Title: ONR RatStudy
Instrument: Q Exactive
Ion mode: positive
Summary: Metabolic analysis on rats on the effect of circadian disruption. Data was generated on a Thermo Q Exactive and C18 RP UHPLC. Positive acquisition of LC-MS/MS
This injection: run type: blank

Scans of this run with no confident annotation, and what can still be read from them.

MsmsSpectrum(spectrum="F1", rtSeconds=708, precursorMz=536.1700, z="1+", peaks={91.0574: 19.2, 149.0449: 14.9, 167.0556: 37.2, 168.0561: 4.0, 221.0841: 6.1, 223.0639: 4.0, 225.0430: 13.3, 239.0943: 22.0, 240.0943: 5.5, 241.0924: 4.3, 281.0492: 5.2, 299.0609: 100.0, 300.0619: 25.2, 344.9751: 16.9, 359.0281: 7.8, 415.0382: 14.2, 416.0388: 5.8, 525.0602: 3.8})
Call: Reads as siloxane background ion. Estimated probability 0.95.

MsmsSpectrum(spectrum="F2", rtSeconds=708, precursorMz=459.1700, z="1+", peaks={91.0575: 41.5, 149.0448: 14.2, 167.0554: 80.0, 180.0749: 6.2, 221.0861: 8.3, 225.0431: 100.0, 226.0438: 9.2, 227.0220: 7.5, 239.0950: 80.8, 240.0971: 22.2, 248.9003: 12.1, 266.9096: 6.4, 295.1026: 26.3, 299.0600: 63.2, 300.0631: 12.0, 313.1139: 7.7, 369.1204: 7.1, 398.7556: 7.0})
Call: Reads as siloxane background ion. Estimated probability 0.95.

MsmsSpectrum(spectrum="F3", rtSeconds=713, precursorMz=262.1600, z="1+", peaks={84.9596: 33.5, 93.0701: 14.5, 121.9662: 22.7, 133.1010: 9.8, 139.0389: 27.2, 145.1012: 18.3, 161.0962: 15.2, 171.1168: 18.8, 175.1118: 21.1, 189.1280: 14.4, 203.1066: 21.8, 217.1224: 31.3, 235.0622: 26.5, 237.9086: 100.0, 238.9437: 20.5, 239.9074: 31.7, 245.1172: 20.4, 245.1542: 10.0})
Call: No formula scored well. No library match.

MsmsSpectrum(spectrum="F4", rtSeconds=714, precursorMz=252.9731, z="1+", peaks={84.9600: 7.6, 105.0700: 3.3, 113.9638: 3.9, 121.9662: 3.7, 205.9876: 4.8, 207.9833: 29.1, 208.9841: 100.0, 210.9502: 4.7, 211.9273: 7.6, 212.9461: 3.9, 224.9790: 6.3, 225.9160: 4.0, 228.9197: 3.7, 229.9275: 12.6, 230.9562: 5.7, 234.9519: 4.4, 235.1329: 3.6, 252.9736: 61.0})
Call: Reads as inorganic or metal-containing ion. Estimated probability 0.80.

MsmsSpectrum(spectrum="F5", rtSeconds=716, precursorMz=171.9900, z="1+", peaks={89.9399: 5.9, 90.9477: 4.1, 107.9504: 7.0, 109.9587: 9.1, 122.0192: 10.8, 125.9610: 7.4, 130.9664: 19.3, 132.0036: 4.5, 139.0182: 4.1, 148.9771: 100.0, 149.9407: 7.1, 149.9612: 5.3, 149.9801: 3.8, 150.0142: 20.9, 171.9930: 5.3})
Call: Likely iron adduct ion: FeC2H9N2O2Na+. Estimated probability 0.91.

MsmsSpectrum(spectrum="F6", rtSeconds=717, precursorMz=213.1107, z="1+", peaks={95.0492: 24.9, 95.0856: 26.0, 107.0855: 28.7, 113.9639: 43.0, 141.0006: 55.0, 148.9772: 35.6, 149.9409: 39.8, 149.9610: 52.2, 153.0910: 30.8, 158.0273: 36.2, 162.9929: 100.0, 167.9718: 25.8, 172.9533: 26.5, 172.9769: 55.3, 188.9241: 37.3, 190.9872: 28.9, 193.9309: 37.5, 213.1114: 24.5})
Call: Ion C11H17O4+, likely [M+H]+ of C11H16O4; structure open. Some main peaks are unassigned, so the spectrum may be mixed.

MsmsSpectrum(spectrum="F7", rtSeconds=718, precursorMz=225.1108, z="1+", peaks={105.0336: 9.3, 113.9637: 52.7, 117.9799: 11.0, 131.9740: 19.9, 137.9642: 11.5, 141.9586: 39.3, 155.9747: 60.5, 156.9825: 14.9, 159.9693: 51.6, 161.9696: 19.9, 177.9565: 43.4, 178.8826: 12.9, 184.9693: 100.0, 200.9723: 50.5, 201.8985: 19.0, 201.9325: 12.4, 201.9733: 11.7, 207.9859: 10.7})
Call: Best ion formula, uncertain: C10H18NaO4+. The call may need more than this one scan. Some main peaks are unassigned, so the spectrum may be mixed.

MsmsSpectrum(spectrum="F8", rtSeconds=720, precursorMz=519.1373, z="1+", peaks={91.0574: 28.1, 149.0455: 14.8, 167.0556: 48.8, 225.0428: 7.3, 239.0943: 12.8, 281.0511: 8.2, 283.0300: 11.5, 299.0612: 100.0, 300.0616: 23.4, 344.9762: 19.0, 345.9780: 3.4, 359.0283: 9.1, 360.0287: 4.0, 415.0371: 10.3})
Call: Reads as siloxane background ion. Estimated probability 0.95.

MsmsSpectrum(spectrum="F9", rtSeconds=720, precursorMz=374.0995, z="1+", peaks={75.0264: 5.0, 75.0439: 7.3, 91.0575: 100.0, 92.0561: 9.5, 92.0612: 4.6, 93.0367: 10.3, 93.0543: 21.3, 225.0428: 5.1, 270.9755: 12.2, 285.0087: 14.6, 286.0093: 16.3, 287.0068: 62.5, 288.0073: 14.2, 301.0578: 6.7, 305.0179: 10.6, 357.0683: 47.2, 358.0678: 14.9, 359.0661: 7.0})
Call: No formula scored well. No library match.
